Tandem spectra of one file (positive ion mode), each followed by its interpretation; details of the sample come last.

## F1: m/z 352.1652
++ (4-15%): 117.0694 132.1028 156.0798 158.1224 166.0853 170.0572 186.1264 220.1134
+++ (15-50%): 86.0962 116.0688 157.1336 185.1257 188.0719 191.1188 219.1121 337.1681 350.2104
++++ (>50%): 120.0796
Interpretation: Small ions: 157.1336 C8H17N2O+, 117.0694 C9H9+, 86.0962 C5H12N+. Commonly read as 86.0962 (leucine or isoleucine immonium), though other structures fit. Elutes at 2.5 min.

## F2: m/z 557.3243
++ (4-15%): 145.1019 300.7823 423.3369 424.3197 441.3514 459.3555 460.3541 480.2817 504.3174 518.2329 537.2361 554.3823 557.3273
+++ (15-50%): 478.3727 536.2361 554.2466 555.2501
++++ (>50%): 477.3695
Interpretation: Tentative composition C28H49N2O7S+. Elutes at 3.6 min.

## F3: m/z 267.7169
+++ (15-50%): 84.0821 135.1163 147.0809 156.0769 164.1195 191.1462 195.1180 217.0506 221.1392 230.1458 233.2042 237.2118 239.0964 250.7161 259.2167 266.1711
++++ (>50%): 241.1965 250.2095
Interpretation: No annotation. Elutes at 2.7 min.

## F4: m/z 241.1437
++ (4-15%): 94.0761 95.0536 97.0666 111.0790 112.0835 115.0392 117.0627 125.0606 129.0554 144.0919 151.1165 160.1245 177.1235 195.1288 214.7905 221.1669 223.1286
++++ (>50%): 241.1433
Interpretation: Tentative composition C13H21O4+. Elutes at 2.6 min.

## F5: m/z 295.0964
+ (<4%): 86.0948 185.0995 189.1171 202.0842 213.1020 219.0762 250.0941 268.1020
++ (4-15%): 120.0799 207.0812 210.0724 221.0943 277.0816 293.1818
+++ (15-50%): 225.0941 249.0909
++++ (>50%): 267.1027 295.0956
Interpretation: Losses from the precursor: CO to 267.1027, CH2O2 to 249.0909. Elutes at 2.9 min.

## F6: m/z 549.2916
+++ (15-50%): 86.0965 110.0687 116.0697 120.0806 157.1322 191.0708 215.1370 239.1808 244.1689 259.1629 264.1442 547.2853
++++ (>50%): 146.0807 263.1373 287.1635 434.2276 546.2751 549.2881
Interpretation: Small ions: 146.0807 C6H12NO3+, 120.0806 C8H10N+, 86.0965 C5H12N+. Commonly read as 120.0806 (phenylalanine immonium), 86.0965 (leucine or isoleucine immonium), though other structures fit. Elutes at 2.8 min.

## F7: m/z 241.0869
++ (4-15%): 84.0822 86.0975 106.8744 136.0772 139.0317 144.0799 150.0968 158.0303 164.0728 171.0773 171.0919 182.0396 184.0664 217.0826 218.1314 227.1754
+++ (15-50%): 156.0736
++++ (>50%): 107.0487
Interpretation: Unassigned. Elutes at 2.4 min.

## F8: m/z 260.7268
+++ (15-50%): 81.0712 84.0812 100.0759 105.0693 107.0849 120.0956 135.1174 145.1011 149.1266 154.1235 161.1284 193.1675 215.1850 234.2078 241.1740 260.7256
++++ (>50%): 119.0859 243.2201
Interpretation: No confident match or formula. Elutes at 3.7 min.

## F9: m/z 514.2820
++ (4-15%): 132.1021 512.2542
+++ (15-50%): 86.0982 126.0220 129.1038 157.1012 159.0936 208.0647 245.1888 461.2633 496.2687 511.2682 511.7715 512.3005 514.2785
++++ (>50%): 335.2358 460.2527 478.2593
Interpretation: Ion C26H44NO7S+, likely [M+H]+ of C26H43NO7S; structure open. Elutes at 2.6 min.

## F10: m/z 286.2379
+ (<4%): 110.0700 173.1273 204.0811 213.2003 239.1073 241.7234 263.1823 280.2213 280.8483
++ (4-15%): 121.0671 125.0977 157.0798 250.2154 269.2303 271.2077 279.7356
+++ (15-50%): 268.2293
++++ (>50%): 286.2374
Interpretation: Tentative composition C16H32NO3+. Elutes at 3.0 min.

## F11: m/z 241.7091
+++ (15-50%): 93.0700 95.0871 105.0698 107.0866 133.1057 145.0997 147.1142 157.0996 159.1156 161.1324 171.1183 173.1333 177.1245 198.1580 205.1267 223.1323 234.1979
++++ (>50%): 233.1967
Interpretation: No confident match or formula. Elutes at 3.0 min.

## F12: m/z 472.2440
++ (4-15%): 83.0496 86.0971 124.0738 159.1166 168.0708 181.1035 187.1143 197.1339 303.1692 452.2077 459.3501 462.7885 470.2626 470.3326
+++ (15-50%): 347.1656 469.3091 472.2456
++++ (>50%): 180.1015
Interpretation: Tentative composition C25H34N3O6+. Confidence 0.61. Elutes at 3.6 min.
Annotated peaks: 472.2456 C25H34N3O6+ (precursor); 347.1656 C23H23O3+; 303.1692 C17H23N2O3+; 180.1015 C10H14NO2+; 159.1166 C12H15+; 86.0971 C5H12N+; 83.0496 C5H7O+

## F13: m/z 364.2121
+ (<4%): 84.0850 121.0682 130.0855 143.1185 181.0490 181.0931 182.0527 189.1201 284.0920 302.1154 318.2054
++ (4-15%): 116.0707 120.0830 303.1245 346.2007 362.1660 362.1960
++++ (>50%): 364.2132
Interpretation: Tentative composition C20H30NO5+. Elutes at 2.3 min.

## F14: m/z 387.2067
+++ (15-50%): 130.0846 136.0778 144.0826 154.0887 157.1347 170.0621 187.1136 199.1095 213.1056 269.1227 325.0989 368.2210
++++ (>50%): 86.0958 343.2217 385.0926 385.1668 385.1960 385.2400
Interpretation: Small ions: 86.0958 C5H12N+. Commonly read as 86.0958 (leucine or isoleucine immonium), though other structures fit. Elutes at 2.4 min.

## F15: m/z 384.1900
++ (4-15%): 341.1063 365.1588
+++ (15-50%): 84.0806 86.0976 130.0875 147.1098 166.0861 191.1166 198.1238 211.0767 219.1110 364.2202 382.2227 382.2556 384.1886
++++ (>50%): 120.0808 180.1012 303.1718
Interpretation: Small ions: 120.0808 C8H10N+, 84.0806 C5H10N+. Commonly read as 120.0808 (phenylalanine immonium), 84.0806 (lysine or pipecolate immonium), though other structures fit. Elutes at 2.7 min.

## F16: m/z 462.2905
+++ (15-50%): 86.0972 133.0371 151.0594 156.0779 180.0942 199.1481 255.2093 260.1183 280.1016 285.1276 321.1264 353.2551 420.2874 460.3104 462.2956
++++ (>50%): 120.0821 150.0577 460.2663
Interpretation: Small ions: 86.0972 C5H12N+. Commonly read as 86.0972 (leucine or isoleucine immonium), though other structures fit. Elutes at 3.3 min.

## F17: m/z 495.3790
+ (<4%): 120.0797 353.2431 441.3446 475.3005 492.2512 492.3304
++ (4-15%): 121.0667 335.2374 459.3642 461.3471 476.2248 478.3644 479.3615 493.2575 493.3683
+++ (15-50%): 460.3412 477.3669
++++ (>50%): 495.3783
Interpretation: Tentative composition C28H51N2O5+. Elutes at 3.2 min.

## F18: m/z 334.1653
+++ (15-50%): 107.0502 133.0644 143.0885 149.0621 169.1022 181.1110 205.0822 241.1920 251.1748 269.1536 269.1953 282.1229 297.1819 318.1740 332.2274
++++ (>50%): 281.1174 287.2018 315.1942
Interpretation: Tentative composition C18H24NO5+. Much of the strong signal is not assigned to this ion. Elutes at 2.8 min.

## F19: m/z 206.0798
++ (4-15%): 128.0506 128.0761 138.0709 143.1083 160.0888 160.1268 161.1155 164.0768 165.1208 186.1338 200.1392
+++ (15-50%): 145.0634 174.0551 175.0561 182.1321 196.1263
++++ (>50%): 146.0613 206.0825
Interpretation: Unassigned. Elutes at 2.7 min.

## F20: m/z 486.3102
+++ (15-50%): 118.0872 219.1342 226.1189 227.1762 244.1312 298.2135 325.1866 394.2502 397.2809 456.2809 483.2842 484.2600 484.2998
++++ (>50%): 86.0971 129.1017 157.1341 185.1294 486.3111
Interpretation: Small ions: 157.1341 C8H17N2O+, 86.0971 C5H12N+. Commonly read as 86.0971 (leucine or isoleucine immonium), though other structures fit. Elutes at 2.8 min.

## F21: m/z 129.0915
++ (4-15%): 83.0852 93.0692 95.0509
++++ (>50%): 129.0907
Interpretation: Tentative composition C7H13O2+. Confidence 0.87. Elutes at 3.2 min.
Annotated peaks: 129.0907 C7H13O2+ (precursor); 93.0692 C7H9+ (loss of 2 H2O); 83.0852 C6H11+ (loss of CH2O2)

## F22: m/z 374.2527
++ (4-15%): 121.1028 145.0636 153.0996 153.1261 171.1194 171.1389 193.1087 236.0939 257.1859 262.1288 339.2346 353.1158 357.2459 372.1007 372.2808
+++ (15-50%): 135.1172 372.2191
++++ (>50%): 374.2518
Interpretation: Small ions: 171.1389 C10H19O2+, 135.1172 C10H15+. Elutes at 3.0 min.

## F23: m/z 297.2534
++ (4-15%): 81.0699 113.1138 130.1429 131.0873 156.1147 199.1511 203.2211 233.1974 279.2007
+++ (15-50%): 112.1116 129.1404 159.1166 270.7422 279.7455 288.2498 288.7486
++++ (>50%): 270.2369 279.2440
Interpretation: Tentative composition C17H33N2O2+. Much of the strong signal is not assigned to this ion. Elutes at 2.6 min.

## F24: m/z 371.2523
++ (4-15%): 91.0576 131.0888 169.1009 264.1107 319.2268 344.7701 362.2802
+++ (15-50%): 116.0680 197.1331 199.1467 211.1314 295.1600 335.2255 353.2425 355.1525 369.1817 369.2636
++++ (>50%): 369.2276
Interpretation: Losses from the precursor: H2O to 353.2425. Small ions: 169.1009 C13H13+. Elutes at 3.3 min.

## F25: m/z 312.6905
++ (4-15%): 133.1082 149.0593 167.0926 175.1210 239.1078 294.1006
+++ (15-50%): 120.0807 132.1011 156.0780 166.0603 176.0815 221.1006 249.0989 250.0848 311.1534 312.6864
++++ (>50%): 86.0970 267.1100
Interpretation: Small ions: 86.0970 C5H12N+. Commonly read as 86.0970 (leucine or isoleucine immonium), though other structures fit. Elutes at 2.3 min.

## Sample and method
Sample origin: Mus musculus
MS platform: maXis
Study design: Untargeted metabolomics of mouse tissues (feces, cecum, small and fetal intestine, placenta, brain) in a murine model of autism. Dams were given Streptococcus or saline, and PIC or saline control treatments, and offspring and maternal samples were profiled.
This injection: treatment: Streptococcus with saline; material: cecum
Data set: CalTech murine model autism study
Tags: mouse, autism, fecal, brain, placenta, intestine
